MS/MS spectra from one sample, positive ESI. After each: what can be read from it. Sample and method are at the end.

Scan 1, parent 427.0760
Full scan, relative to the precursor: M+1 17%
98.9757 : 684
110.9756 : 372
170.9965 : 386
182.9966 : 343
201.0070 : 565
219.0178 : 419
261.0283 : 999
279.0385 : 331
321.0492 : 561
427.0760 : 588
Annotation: Formula candidates: C19H20N2NaO4S2+ 0.08. Elutes at 1.9 min. Collision energy 40.

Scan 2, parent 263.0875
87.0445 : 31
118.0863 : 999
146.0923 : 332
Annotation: By mass alone: 118.0863 C5H12NO2+. The spectrum may be mixed. Elutes at 1.9 min. Collision energy 40.

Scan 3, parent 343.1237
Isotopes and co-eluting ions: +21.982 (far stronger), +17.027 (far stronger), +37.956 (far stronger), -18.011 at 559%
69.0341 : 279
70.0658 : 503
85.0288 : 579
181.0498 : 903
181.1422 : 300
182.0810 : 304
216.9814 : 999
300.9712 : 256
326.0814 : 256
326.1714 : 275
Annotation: By mass alone: 85.0288 C4H5O2+, 70.0658 C4H8N+, 69.0341 C4H5O+. Possible markers: 70.0658 (proline immonium). Elutes at 1.9 min. Collision energy 40.

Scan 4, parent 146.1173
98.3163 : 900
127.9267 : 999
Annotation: Composition C7H16NO2+; not identified further. This scan alone may not settle the call. Much of the strong signal is not assigned to this ion. The spectrum may be mixed. Elutes at 1.9 min. Collision energy 40.

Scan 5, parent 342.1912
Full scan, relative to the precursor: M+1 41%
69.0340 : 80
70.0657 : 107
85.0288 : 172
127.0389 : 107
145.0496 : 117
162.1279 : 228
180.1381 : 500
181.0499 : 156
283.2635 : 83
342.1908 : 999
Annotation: Tentative composition C17H28NO6+. Elutes at 2.0 min. Collision energy 40.
Fragment ions: 69.0340 C4H5O+; 70.0657 C4H8N+; 85.0288 C4H5O2+; 127.0389 C6H7O3+; 145.0496 C6H9O4+; 162.1279 C11H16N+; 180.1381 C11H18NO+; 181.0499 C9H9O4+; 342.1908 C17H28NO6+ (precursor)

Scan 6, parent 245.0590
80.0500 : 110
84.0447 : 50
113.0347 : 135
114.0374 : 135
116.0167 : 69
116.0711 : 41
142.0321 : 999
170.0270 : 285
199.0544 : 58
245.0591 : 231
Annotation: Tentative composition C9H13N2O4S+. Likely class: Carboxylic acids and derivatives. May be an in-source fragment. The spectrum may be mixed. Elutes at 2.0 min. Collision energy 40.
Fragment ions: 80.0500 C5H6N+; 84.0447 C4H6NO+; 113.0347 C4H5N2O2+; 114.0374 C5H8NS+; 116.0167 C4H6NOS+; 116.0711 C5H10NO2+; 142.0321 C6H8NOS+; 170.0270 C7H8NO2S+ (C2H5NO2 lost); 199.0544 C8H11N2O2S+ (CH2O2 lost); 245.0591 C9H13N2O4S+ (precursor)

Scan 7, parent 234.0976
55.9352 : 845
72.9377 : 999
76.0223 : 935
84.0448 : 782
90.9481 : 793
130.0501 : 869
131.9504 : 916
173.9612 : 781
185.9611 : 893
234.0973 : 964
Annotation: By mass alone: 130.0501 C5H8NO3+, 84.0448 C4H6NO+. Possible markers: 84.0448 (glutamate or glutamine fragment). The spectrum may be mixed. Elutes at 2.0 min. Collision energy 40.

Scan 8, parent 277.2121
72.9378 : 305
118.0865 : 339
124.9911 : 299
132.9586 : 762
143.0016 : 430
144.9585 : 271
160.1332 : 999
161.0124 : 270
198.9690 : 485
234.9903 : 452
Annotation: By mass alone: 118.0865 C5H12NO2+. The spectrum may be mixed. Elutes at 2.1 min. Collision energy 40.

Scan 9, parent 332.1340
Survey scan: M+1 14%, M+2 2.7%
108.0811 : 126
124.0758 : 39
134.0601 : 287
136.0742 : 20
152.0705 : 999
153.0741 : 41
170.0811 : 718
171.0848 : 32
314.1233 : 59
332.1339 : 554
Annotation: Tentatively Pyridoxine + O-Hex, Cc1ncc(COC2OC(CO)C(O)C(O)C2O)c(CO)c1O or a related isomer (C14H21NO8, [M+H]+). Elutes at 2.1 min. Collision energy 40.
Ranked candidates for C14H21NO8 [M+H]+: Pyridoxine + O-Hex, Cc1ncc(COC2OC(CO)C(O)C(O)C2O)c(CO)c1O, p=0.25; not listed, p=0.75
Fragment ions: 108.0811 C7H10N+; 134.0601 C8H8NO+; 152.0705 C8H10NO2+; 170.0811 C8H12NO3+; 314.1233 C14H20NO7+ (H2O lost); 332.1339 C14H22NO8+ (precursor)

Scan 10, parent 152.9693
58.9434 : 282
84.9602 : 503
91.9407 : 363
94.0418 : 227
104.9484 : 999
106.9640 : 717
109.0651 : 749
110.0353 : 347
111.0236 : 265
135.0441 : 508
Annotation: Likely inorganic or metal-containing ion. The spectrum may be mixed. Elutes at 2.2 min. Collision energy 40.

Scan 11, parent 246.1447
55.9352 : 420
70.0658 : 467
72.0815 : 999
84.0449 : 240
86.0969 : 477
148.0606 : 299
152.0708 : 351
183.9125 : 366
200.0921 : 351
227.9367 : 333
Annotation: Likely formula C10H19N3O4 ([M+H]+, ion C10H20N3O4+). The spectrum may be mixed. Elutes at 2.2 min. Collision energy 40.
Fragment ions: 70.0658 C4H8N+; 72.0815 C4H10N+; 84.0449 C4H6NO+; 86.0969 C5H12N+; 148.0606 C5H10NO4+ (C5H10N2 lost); 152.0708 C8H10NO2+ (C2H10N2O2 lost); 200.0921 C9H14NO4+ (CH6N2 lost)

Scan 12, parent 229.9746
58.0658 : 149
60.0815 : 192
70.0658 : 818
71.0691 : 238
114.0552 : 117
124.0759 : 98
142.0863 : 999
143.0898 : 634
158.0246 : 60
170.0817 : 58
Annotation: Not annotated. The spectrum may be mixed. Elutes at 2.2 min. Collision energy 40.

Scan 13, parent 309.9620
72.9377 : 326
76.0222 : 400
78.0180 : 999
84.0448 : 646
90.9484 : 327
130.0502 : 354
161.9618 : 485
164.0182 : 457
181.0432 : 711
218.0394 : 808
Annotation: By mass alone: 84.0448 C4H6NO+. Possible markers: 84.0448 (glutamate or glutamine fragment). The spectrum may be mixed. Elutes at 2.2 min. Collision energy 40.

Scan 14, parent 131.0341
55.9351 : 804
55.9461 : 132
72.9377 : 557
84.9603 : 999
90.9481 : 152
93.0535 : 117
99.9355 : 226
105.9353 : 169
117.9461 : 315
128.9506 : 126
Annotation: Likely inorganic or metal-containing ion. The spectrum may be mixed. Elutes at 2.2 min. Collision energy 40.

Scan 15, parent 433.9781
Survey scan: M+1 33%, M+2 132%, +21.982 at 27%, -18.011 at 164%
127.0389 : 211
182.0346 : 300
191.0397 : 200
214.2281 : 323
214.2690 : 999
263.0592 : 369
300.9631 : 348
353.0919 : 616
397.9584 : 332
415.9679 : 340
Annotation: Precursor loses H2O to 415.9679, 2 H2O to 397.9584. Elutes at 2.2 min. Collision energy 40.

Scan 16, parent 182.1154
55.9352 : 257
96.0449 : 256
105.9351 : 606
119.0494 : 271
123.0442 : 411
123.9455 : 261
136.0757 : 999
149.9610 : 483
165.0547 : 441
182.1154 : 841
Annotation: Composition C8H17NNaO2+; not identified further. This ion alone may not settle the call. Much of the strong signal is not assigned to this ion. The spectrum may be mixed. Elutes at 2.2 min. Collision energy 40.

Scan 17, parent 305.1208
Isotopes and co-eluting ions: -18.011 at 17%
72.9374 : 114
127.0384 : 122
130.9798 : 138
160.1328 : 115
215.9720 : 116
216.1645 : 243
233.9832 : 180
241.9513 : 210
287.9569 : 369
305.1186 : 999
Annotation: Not annotated. Elutes at 2.2 min. Collision energy 40.

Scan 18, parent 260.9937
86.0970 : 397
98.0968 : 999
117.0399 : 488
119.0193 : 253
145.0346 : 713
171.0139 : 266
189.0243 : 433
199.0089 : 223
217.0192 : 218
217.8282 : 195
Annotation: Likely inorganic or metal-containing ion. This scan alone may not settle the call. The spectrum may be mixed. Elutes at 2.2 min. Collision energy 40.

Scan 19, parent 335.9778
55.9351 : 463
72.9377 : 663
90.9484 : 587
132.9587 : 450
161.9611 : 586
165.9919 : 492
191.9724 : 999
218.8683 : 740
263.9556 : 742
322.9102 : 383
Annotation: Likely inorganic or metal-containing ion. Elutes at 2.3 min. Collision energy 40.

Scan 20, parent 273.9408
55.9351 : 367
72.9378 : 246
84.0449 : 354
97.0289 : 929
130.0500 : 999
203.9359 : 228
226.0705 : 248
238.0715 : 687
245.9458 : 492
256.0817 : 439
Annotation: Likely inorganic or metal-containing ion. The spectrum may be mixed. Elutes at 2.3 min. Collision energy 40.

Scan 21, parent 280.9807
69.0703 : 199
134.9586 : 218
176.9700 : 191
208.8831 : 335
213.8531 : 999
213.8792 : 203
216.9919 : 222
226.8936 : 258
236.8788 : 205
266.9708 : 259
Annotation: Likely inorganic or metal-containing ion. The spectrum may be mixed. Elutes at 2.3 min. Collision energy 40.

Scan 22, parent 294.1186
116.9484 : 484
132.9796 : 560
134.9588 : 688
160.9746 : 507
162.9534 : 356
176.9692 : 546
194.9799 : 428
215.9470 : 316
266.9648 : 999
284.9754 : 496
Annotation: Probably not a sample metabolite as such: calcium adduct ion, CaC6H23N4O5Na+. The spectrum may be mixed. Elutes at 2.3 min. Collision energy 40.

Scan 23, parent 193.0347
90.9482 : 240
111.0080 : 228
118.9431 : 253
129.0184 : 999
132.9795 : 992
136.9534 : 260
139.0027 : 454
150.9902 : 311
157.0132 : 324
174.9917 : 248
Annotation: Composition C6H9O7+; not identified further. This scan alone may not settle the call. Much of the strong signal is not assigned to this ion. The spectrum may be mixed. Elutes at 2.3 min. Collision energy 40.

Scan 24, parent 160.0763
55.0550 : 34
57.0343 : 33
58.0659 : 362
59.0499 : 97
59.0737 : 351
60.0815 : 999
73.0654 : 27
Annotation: Tentative composition C10H10NO+. May be an in-source fragment. The spectrum may be mixed. Elutes at 2.3 min. Collision energy 40.

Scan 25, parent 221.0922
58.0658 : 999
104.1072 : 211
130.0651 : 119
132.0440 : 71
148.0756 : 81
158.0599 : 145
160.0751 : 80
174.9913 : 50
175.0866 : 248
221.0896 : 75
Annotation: Likely formula C11H12N2O3 ([M+H]+, ion C11H13N2O3+). The spectrum may be mixed. Elutes at 2.3 min. Collision energy 40.
Ranked candidates for C11H12N2O3 [M+H]+: Oxindolylalanine, NC(CC1C(=O)Nc2ccccc21)C(=O)O, p=0.19; 5-hydroxy-l-tryptophan, NC(Cc1c[nH]c2ccc(O)cc12)C(=O)O, p=0.15; O=C(O)C1CC2c3ccccc3NOC2N1, p=0.03; not listed, p=0.63
Fragment ions: 58.0658 C3H8N+; 130.0651 C9H8N+ (C2H5NO3 lost); 132.0440 C8H6NO+ (C3H7NO2 lost); 148.0756 C9H10NO+ (C2H3NO2 lost); 158.0599 C10H8NO+ (CH5NO2 lost); 175.0866 C10H11N2O+ (CH2O2 lost)

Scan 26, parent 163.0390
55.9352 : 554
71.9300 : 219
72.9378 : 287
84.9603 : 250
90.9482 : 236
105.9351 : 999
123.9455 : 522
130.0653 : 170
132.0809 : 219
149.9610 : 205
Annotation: Likely inorganic or metal-containing ion. The spectrum may be mixed. Elutes at 2.3 min. Collision energy 40.

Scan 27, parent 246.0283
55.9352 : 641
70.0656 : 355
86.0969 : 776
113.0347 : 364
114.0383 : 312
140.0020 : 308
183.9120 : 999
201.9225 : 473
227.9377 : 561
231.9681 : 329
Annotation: Likely inorganic or metal-containing ion. The spectrum may be mixed. Elutes at 2.3 min. Collision energy 40.

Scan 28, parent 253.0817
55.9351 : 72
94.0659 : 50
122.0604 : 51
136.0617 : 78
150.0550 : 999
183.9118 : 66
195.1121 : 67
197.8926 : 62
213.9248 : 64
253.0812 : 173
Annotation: Formula candidates: C11H13N2O5+ 0.62. Top candidate: [M+H]+ of C11H12N2O5. Under C11H13N2O5+: fragment formulas: 150.0550 C8H8NO2+, 122.0604 C7H8NO+, 94.0659 C6H8N+. The spectrum may be mixed. Elutes at 2.3 min. Collision energy 40.

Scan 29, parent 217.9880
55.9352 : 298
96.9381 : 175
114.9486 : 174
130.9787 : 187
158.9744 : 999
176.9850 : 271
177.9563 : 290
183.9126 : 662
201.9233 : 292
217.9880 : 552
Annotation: Likely inorganic or metal-containing ion. The spectrum may be mixed. Elutes at 2.4 min. Collision energy 40.

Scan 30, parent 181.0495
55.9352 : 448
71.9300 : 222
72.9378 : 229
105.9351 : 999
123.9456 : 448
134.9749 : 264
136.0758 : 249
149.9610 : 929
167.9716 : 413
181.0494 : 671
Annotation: Tentative composition C9H9O4+. The call may need more than this one scan. Much of the strong signal is not assigned to this ion. The spectrum may be mixed. Elutes at 2.4 min. Collision energy 40.

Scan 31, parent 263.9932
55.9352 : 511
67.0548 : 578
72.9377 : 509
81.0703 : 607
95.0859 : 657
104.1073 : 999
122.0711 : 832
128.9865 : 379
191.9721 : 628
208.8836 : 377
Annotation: Likely inorganic or metal-containing ion. The spectrum may be mixed. Elutes at 2.4 min. Collision energy 40.

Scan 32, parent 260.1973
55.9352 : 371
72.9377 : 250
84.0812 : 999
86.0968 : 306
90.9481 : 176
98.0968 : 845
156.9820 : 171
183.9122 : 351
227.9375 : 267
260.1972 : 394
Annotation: Tentative composition C12H26N3O3+. The spectrum may be mixed. Elutes at 2.4 min. Collision energy 40.
Fragment ions: 84.0812 C5H10N+; 86.0968 C5H12N+; 98.0968 C6H12N+; 260.1972 C12H26N3O3+ (precursor)

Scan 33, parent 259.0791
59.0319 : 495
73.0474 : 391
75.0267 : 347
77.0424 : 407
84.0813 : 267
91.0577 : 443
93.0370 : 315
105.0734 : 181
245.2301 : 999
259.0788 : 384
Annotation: By mass alone: 84.0813 C5H10N+. Possible markers: 84.0813 (lysine or pipecolate immonium). The spectrum may be mixed. Elutes at 2.5 min. Collision energy 40.

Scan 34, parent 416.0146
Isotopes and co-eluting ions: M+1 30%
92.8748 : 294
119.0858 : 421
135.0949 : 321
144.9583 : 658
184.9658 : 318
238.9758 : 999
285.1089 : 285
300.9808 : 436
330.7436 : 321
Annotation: Likely inorganic or metal-containing ion. Elutes at 2.5 min. Collision energy 40.

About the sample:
Source: Triticum aestivum
Acquired on: Thermo Q Exactive HF-X Orbitrap
Sample: method: positive polarity, C18; strain: Zhoumai 22; extract: 80% methanol; material: grain; chromatography: Reversed phase; Thermo Hypersil GOLD C18 (100 x 2.1mm, 1.9um); cultivar: ZM22
Data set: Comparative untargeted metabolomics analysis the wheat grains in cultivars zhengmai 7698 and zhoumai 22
